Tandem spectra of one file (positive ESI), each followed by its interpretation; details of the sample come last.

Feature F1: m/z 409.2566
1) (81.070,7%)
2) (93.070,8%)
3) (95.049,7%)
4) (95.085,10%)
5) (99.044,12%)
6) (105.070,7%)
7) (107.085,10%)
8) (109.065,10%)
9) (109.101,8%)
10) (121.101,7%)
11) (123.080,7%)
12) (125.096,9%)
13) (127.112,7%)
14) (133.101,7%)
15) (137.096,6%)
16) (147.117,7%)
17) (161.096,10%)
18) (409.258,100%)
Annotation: Ion formula probably C23H37O6+. This scan alone may not settle the call. Retention 5.0 min.
Peaks: m/z 81.070 C6H9+; m/z 93.070 C7H9+; m/z 95.049 C6H7O+; m/z 95.085 C7H11+; m/z 99.044 C5H7O2+; m/z 105.070 C8H9+; m/z 107.085 C8H11+; m/z 109.065 C7H9O+; m/z 109.101 C8H13+; m/z 121.101 C9H13+; m/z 123.080 C8H11O+; m/z 125.096 C8H13O+; m/z 127.112 C8H15O+; m/z 133.101 C10H13+; m/z 137.096 C9H13O+; m/z 147.117 C11H15+; m/z 161.096 C11H13O+; m/z 409.258 C23H37O6+ precursor

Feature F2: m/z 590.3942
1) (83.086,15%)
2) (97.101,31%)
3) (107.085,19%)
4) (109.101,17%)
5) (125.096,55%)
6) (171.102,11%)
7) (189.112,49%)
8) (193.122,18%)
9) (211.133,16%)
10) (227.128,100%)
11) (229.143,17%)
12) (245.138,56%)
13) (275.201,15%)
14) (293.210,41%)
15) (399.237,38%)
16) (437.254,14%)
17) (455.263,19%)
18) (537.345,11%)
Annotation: Fragments with one fitting formula: 171.102 C9H15O3+, 125.096 C8H13O+, 109.101 C8H13+, 107.085 C8H11+, 97.101 C7H13+, 83.086 C6H11+. No confident formula. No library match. Retention 5.1 min.

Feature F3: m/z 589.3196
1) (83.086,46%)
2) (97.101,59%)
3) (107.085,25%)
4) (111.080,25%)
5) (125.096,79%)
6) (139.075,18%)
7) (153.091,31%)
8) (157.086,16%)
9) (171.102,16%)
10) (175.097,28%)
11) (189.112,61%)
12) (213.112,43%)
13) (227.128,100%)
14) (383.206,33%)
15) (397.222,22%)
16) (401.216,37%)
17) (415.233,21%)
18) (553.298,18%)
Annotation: Ion formula probably C29H49O12+. Retention 5.0 min.
Peaks: m/z 83.086 C6H11+; m/z 97.101 C7H13+; m/z 107.085 C8H11+; m/z 111.080 C7H11O+; m/z 125.096 C8H13O+; m/z 139.075 C8H11O2+; m/z 153.091 C9H13O2+; m/z 157.086 C8H13O3+; m/z 171.102 C9H15O3+; m/z 175.097 C8H15O4+; m/z 189.112 C9H17O4+; m/z 213.112 C11H17O4+; m/z 227.128 C12H19O4+; m/z 383.206 C20H31O7+; m/z 397.222 C21H33O7+; m/z 401.216 C20H33O8+; m/z 415.233 C21H35O8+; m/z 553.298 C29H45O10+ (loss of 2 H2O)

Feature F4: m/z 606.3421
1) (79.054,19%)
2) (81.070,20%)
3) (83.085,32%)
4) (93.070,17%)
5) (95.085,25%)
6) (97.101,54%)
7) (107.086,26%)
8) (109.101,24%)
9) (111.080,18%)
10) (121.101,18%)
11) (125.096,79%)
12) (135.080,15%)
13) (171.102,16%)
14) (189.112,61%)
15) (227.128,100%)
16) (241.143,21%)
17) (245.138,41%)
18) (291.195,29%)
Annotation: Tentative formulas, best first: C36H48NO7+ (100% of fragment height). Assuming C36H48NO7+: fragment formulas: 291.195 C18H27O3+, 245.138 C12H21O5+, 241.143 C13H21O4+, 227.128 C12H19O4+, 189.112 C9H17O4+, 171.102 C9H15O3+, 135.080 C9H11O+, 125.096 C8H13O+, 121.101 C9H13+, 111.080 C7H11O+, 109.101 C8H13+, 107.086 C8H11+, 97.101 C7H13+, 95.085 C7H11+, 93.070 C7H9+, 83.085 C6H11+, 81.070 C6H9+, 79.054 C6H7+. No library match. Retention 5.1 min.

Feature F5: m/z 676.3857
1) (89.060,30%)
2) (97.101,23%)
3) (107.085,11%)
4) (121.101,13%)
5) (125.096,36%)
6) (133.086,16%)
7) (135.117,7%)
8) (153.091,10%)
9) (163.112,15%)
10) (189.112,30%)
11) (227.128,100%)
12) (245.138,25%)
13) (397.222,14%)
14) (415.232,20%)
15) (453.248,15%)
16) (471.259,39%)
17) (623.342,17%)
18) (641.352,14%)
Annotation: Fragments with one fitting formula: 163.112 C11H15O+, 135.117 C10H15+, 133.086 C6H13O3+, 125.096 C8H13O+, 121.101 C9H13+, 107.085 C8H11+, 97.101 C7H13+, 89.060 C4H9O2+. Often a marker: 133.086 (polyethylene glycol unit), 89.060 (polyethylene glycol unit); isomers are possible. No confident formula. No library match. Retention 5.2 min.

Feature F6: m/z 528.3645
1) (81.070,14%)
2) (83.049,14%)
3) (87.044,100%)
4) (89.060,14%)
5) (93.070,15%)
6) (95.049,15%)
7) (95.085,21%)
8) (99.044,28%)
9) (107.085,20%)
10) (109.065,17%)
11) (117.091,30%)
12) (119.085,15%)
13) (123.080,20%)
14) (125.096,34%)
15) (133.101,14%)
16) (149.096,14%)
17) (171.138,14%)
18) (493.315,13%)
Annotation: Fragments with one fitting formula: 171.138 C10H19O2+, 149.096 C10H13O+, 133.101 C10H13+, 125.096 C8H13O+, 123.080 C8H11O+, 119.085 C9H11+, 117.091 C6H13O2+, 109.065 C7H9O+, 107.085 C8H11+, 99.044 C5H7O2+, 95.085 C7H11+, 95.049 C6H7O+, 93.070 C7H9+, 89.060 C4H9O2+, 87.044 C4H7O2+, 83.049 C5H7O+, 81.070 C6H9+. Tentative formulas, best first: C27H50N3O7+ (100% of fragment height). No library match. Retention 5.0 min.

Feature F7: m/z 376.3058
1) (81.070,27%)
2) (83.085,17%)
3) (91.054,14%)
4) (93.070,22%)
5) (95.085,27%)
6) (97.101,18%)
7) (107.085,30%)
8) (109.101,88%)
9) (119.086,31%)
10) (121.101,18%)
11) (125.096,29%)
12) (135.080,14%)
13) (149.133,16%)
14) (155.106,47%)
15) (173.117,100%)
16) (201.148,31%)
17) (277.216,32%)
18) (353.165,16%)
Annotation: Ion C20H42NO5+, likely [M+NH4]+ of C20H38O5; structure open. Retention 5.1 min.
Peaks: m/z 81.070 C6H9+; m/z 83.085 C6H11+; m/z 91.054 C7H7+; m/z 93.070 C7H9+; m/z 95.085 C7H11+; m/z 97.101 C7H13+; m/z 107.085 C8H11+; m/z 109.101 C8H13+; m/z 119.086 C9H11+; m/z 121.101 C9H13+; m/z 125.096 C8H13O+; m/z 135.080 C9H11O+; m/z 149.133 C11H17+; m/z 155.106 C9H15O2+; m/z 173.117 C9H17O3+; m/z 201.148 C11H21O3+; m/z 277.216 C18H29O2+ (loss of C2H13NO3)

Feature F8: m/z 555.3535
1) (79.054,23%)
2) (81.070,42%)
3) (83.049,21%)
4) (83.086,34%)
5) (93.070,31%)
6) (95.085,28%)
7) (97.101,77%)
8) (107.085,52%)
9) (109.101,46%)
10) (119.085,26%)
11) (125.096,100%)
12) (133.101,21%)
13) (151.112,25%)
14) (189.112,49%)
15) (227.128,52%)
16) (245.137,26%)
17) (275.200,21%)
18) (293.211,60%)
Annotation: Ion formula probably C30H51O9+. Retention 5.1 min.
Peaks: m/z 79.054 C6H7+; m/z 81.070 C6H9+; m/z 83.049 C5H7O+; m/z 83.086 C6H11+; m/z 93.070 C7H9+; m/z 95.085 C7H11+; m/z 97.101 C7H13+; m/z 107.085 C8H11+; m/z 109.101 C8H13+; m/z 119.085 C9H11+; m/z 125.096 C8H13O+; m/z 133.101 C10H13+; m/z 151.112 C10H15O+; m/z 189.112 C9H17O4+; m/z 227.128 C12H19O4+; m/z 275.200 C18H27O2+; m/z 293.211 C18H29O3+

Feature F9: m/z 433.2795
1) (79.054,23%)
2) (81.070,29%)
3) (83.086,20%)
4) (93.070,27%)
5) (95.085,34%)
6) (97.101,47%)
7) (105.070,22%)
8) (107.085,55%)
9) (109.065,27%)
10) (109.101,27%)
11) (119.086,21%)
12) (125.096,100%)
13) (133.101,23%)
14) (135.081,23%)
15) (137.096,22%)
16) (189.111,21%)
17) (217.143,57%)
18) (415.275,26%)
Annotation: Ion formula probably C22H41O8+. This scan alone may not settle the call. Retention 5.1 min.
Peaks: m/z 79.054 C6H7+; m/z 81.070 C6H9+; m/z 83.086 C6H11+; m/z 93.070 C7H9+; m/z 95.085 C7H11+; m/z 97.101 C7H13+; m/z 105.070 C8H9+; m/z 107.085 C8H11+; m/z 109.065 C7H9O+; m/z 109.101 C8H13+; m/z 119.086 C9H11+; m/z 125.096 C8H13O+; m/z 133.101 C10H13+; m/z 135.081 C9H11O+; m/z 137.096 C9H13O+; m/z 189.111 C9H17O4+; m/z 217.143 C11H21O4+

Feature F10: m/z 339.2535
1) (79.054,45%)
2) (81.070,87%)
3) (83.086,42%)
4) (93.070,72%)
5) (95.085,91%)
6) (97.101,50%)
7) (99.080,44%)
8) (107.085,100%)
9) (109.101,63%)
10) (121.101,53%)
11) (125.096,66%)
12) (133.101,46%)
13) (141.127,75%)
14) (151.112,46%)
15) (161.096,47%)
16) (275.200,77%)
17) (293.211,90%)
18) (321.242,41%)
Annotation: Tentatively the lipid FA 18:3;O2 ethyl ester (C20H34O4, [M+H]+). Retention 5.1 min.
Peaks: m/z 79.054 C6H7+; m/z 81.070 C6H9+; m/z 83.086 C6H11+; m/z 93.070 C7H9+; m/z 95.085 C7H11+; m/z 97.101 C7H13+; m/z 99.080 C6H11O+; m/z 107.085 C8H11+; m/z 109.101 C8H13+; m/z 121.101 C9H13+; m/z 125.096 C8H13O+; m/z 133.101 C10H13+; m/z 141.127 C9H17O+; m/z 151.112 C10H15O+; m/z 161.096 C11H13O+; m/z 275.200 C18H27O2+ (loss of C2H8O2); m/z 293.211 C18H29O3+ (loss of C2H6O); m/z 321.242 C20H33O3+ (loss of H2O)

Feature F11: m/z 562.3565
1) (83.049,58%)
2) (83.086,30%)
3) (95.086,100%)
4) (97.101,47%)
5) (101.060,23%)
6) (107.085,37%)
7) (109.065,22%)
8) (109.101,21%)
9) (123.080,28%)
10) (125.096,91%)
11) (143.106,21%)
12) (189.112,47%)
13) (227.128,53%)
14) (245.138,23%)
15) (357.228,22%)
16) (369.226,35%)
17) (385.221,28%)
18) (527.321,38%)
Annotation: Fragments with one fitting formula: 143.106 C8H15O2+, 125.096 C8H13O+, 123.080 C8H11O+, 109.101 C8H13+, 109.065 C7H9O+, 107.085 C8H11+, 101.060 C5H9O2+, 97.101 C7H13+, 95.086 C7H11+, 83.086 C6H11+, 83.049 C5H7O+. Tentative formulas, best first: C28H52NO10+ (100% of fragment height). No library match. Retention 5.1 min.

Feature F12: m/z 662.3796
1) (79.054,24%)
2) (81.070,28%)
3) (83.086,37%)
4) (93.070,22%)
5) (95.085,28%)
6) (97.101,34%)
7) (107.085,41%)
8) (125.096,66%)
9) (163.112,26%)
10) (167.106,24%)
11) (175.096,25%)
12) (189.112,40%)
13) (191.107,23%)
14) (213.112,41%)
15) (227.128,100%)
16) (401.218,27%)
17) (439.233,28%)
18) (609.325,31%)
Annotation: Fragments with one fitting formula: 163.112 C11H15O+, 125.096 C8H13O+, 107.085 C8H11+, 97.101 C7H13+, 95.085 C7H11+, 93.070 C7H9+, 83.086 C6H11+, 81.070 C6H9+, 79.054 C6H7+. Tentative formulas, best first: C36H57NO8P+ (95% of fragment height). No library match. Retention 5.1 min.

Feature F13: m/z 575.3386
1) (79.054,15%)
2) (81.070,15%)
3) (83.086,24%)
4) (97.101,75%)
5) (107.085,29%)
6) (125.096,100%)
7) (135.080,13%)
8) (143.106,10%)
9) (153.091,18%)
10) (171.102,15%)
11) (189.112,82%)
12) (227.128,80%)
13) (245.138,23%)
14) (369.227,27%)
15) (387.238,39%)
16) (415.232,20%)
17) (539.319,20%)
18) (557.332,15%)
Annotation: Fragments with one fitting formula: 171.102 C9H15O3+, 143.106 C8H15O2+, 135.080 C9H11O+, 125.096 C8H13O+, 107.085 C8H11+, 97.101 C7H13+, 83.086 C6H11+, 81.070 C6H9+, 79.054 C6H7+. No confident formula. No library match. Retention 5.1 min.

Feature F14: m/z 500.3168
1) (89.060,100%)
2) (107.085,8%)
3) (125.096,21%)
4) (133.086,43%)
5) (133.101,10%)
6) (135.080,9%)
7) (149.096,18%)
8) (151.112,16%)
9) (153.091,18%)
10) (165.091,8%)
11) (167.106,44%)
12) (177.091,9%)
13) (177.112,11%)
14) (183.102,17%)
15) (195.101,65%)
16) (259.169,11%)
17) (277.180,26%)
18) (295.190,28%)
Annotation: Fragments with one fitting formula: 165.091 C10H13O2+, 151.112 C10H15O+, 149.096 C10H13O+, 135.080 C9H11O+, 133.101 C10H13+, 133.086 C6H13O3+, 125.096 C8H13O+, 107.085 C8H11+, 89.060 C4H9O2+. Often a marker: 133.086 (polyethylene glycol unit), 89.060 (polyethylene glycol unit); isomers are possible. No confident formula. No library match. Retention 5.2 min.

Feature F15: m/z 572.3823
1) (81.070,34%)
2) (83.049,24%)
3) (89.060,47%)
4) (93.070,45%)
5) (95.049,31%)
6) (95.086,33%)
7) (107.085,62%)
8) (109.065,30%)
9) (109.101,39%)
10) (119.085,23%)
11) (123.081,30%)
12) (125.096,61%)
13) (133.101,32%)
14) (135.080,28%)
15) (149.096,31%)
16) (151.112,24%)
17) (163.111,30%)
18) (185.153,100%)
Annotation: Fragments with one fitting formula: 163.111 C11H15O+, 151.112 C10H15O+, 149.096 C10H13O+, 135.080 C9H11O+, 133.101 C10H13+, 125.096 C8H13O+, 123.081 C8H11O+, 119.085 C9H11+, 109.101 C8H13+, 109.065 C7H9O+, 107.085 C8H11+, 95.086 C7H11+, 95.049 C6H7O+, 93.070 C7H9+, 89.060 C4H9O2+, 83.049 C5H7O+, 81.070 C6H9+. Often a marker: 89.060 (polyethylene glycol unit); isomers are possible. No confident formula. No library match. Retention 5.2 min.

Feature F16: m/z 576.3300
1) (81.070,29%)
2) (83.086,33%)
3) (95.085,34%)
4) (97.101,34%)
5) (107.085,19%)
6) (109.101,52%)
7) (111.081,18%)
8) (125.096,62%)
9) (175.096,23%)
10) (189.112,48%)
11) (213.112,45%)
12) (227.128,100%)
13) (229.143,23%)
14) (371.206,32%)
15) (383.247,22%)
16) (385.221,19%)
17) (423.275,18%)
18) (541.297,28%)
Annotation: Tentative formulas, best first: C28H51NO9P+ (91% of fragment height). The first would be C28H50NO9P as [M+H]+. Assuming C28H51NO9P+: peaks explained: 423.275 C24H39O6+, 229.143 C12H21O4+, 227.128 C12H19O4+, 213.112 C11H17O4+, 189.112 C9H17O4+, 175.096 C8H15O4+, 125.096 C8H13O+, 111.081 C7H11O+, 109.101 C8H13+, 107.085 C8H11+, 97.101 C7H13+, 95.085 C7H11+, 83.086 C6H11+, 81.070 C6H9+. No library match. Retention 5.2 min.

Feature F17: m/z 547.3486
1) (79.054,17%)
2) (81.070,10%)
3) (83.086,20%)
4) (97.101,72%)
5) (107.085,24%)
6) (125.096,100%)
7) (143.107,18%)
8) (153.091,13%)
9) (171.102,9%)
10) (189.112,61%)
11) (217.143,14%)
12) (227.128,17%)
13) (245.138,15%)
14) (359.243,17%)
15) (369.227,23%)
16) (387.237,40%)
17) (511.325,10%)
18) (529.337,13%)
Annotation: Ion C28H51O10+, likely [M+H]+ of C28H50O10; structure open. Retention 5.0 min.
Peaks: m/z 79.054 C6H7+; m/z 81.070 C6H9+; m/z 83.086 C6H11+; m/z 97.101 C7H13+; m/z 107.085 C8H11+; m/z 125.096 C8H13O+; m/z 143.107 C8H15O2+; m/z 153.091 C9H13O2+; m/z 171.102 C9H15O3+; m/z 189.112 C9H17O4+; m/z 217.143 C11H21O4+; m/z 227.128 C12H19O4+; m/z 245.138 C12H21O5+; m/z 359.243 C19H35O6+; m/z 369.227 C20H33O6+; m/z 387.237 C20H35O7+; m/z 511.325 C28H47O8+ (loss of 2 H2O); m/z 529.337 C28H49O9+ (loss of H2O)

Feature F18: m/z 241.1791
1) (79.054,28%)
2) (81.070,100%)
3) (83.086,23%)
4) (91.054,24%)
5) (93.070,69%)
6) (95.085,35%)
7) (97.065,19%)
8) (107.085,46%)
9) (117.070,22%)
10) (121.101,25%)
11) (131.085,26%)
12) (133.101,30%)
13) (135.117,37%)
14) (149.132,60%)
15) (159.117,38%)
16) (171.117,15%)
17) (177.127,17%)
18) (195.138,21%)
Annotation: Tentatively the lipid FA 12:2;O ethyl ester (C14H24O3, [M+H]+). Retention 5.1 min.
Peaks: m/z 79.054 C6H7+; m/z 81.070 C6H9+; m/z 83.086 C6H11+; m/z 91.054 C7H7+; m/z 93.070 C7H9+; m/z 95.085 C7H11+; m/z 97.065 C6H9O+; m/z 107.085 C8H11+; m/z 117.070 C9H9+; m/z 121.101 C9H13+; m/z 131.085 C10H11+; m/z 135.117 C10H15+; m/z 149.132 C11H17+ (loss of C3H8O3); m/z 159.117 C12H15+ (loss of C2H10O3); m/z 171.117 C13H15+ (loss of CH10O3); m/z 177.127 C12H17O+ (loss of C2H8O2); m/z 195.138 C12H19O2+ (loss of C2H6O)

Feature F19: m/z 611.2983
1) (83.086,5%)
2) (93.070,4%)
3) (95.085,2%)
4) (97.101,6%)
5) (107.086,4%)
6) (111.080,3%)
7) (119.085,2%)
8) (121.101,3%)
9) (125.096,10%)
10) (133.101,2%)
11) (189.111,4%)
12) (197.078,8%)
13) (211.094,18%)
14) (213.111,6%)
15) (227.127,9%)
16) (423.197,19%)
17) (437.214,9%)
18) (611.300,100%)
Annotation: Fragments with one fitting formula: 133.101 C10H13+, 125.096 C8H13O+, 121.101 C9H13+, 119.085 C9H11+, 111.080 C7H11O+, 107.086 C8H11+, 97.101 C7H13+, 95.085 C7H11+, 93.070 C7H9+, 83.086 C6H11+. No confident formula. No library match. Retention 5.0 min.

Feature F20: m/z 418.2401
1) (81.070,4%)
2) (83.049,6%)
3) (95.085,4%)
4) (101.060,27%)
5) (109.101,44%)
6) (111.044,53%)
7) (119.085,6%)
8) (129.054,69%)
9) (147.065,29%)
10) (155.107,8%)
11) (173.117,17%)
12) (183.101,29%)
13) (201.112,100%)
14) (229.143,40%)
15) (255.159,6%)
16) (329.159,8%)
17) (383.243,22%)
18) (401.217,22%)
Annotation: Fragments with one fitting formula: 173.117 C9H17O3+, 155.107 C9H15O2+, 147.065 C6H11O4+, 129.054 C6H9O3+, 119.085 C9H11+, 111.044 C6H7O2+, 109.101 C8H13+, 101.060 C5H9O2+, 83.049 C5H7O+. Tentative formulas, best first: C18H37NNaO8+ (88% of fragment height). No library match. Retention 5.1 min.

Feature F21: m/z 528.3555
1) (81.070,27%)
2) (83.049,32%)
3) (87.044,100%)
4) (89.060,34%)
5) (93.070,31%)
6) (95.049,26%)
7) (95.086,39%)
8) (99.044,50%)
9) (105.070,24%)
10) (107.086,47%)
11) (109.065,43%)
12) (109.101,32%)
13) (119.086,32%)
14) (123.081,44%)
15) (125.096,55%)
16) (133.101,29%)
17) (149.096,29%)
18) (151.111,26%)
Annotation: Fragments with one fitting formula: 151.111 C10H15O+, 149.096 C10H13O+, 133.101 C10H13+, 125.096 C8H13O+, 123.081 C8H11O+, 119.086 C9H11+, 109.101 C8H13+, 109.065 C7H9O+, 107.086 C8H11+, 105.070 C8H9+, 99.044 C5H7O2+, 95.086 C7H11+, 95.049 C6H7O+, 93.070 C7H9+, 89.060 C4H9O2+, 87.044 C4H7O2+, 83.049 C5H7O+, 81.070 C6H9+. Often a marker: 89.060 (polyethylene glycol unit); isomers are possible. No confident formula. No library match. Retention 5.0 min.

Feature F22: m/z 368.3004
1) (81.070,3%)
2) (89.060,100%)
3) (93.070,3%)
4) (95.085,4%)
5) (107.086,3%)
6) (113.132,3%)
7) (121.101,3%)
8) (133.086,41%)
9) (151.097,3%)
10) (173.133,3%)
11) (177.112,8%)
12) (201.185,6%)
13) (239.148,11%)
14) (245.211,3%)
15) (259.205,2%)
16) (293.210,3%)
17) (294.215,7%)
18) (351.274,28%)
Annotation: Tentatively 3,6,9,12,15-Pentaoxatricosan-1-ol, CCCCCCCCOCCOCCOCCOCCOCCO (C18H38O6, [M+NH4]+). Class: Organooxygen compounds. Retention 5.1 min.
Chance of each structure for C18H38O6 [M+NH4]+: 0.68 3,6,9,12,15-Pentaoxatricosan-1-ol, CCCCCCCCOCCOCCOCCOCCOCCO; 0.32 not listed
Peaks: m/z 89.060 C4H9O2+; m/z 133.086 C6H13O3+; m/z 177.112 C8H17O4+; m/z 201.185 C12H25O2+; m/z 239.148 C10H23O6+; m/z 351.274 C18H39O6+ (loss of NH3)

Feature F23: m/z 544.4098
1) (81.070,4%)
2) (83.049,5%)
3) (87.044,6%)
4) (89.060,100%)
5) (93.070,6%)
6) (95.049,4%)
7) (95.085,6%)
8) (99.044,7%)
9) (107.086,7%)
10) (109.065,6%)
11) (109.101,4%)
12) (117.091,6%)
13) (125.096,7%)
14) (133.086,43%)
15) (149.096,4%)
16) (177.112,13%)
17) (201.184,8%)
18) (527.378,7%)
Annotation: Fragments with one fitting formula: 133.086 C6H13O3+, 125.096 C8H13O+, 117.091 C6H13O2+, 109.065 C7H9O+, 107.086 C8H11+, 99.044 C5H7O2+, 95.085 C7H11+, 93.070 C7H9+, 89.060 C4H9O2+, 87.044 C4H7O2+. Often a marker: 133.086 (polyethylene glycol unit), 89.060 (polyethylene glycol unit); isomers are possible. No confident formula. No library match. Retention 5.2 min.

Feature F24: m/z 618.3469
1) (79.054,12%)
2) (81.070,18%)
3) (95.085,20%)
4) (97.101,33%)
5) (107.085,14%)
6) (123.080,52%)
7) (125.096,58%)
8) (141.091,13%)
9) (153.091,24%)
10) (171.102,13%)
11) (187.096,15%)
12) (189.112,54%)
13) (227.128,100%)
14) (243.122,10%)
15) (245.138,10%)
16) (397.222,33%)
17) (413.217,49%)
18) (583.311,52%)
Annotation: Losses from the precursor: H2O + NH3 to 583.311. Tentative formulas, best first: C30H52NO12+ (100% of fragment height). Assuming C30H52NO12+: assigned ions: 583.311 C30H47O11+, 413.217 C21H33O8+, 397.222 C21H33O7+, 245.138 C12H21O5+, 243.122 C12H19O5+, 227.128 C12H19O4+, 189.112 C9H17O4+, 187.096 C9H15O4+, 171.102 C9H15O3+, 153.091 C9H13O2+, 141.091 C8H13O2+, 125.096 C8H13O+, 123.080 C8H11O+, 107.085 C8H11+, 97.101 C7H13+, 95.085 C7H11+, 81.070 C6H9+, 79.054 C6H7+. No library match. Retention 5.1 min.

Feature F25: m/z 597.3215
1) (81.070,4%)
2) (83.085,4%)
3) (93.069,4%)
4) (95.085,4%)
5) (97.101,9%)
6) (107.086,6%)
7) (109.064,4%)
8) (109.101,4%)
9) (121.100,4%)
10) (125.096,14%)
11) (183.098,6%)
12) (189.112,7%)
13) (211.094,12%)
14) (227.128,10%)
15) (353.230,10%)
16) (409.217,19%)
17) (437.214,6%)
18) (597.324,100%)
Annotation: Ion formula probably C29H50NaO11+. Retention 5.1 min.
Peaks: m/z 81.070 C6H9+; m/z 83.085 C6H11+; m/z 93.069 C7H9+; m/z 95.085 C7H11+; m/z 97.101 C7H13+; m/z 107.086 C8H11+; m/z 109.064 C7H9O+; m/z 109.101 C8H13+; m/z 121.100 C9H13+; m/z 125.096 C8H13O+; m/z 183.098 C8H16NaO3+; m/z 189.112 C9H17O4+; m/z 211.094 C9H16NaO4+; m/z 227.128 C12H19O4+; m/z 353.230 C18H34NaO5+; m/z 437.214 C21H34NaO8+; m/z 597.324 C29H50NaO11+ precursor

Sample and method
Study organism: Homo sapiens
Acquired on: Q Exactive
Preparation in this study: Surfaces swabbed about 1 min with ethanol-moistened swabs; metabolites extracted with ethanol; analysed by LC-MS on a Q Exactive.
Extract: ethanol
Setting: house
Material: surface swab
Data set: Homechem LCMS data
Accession: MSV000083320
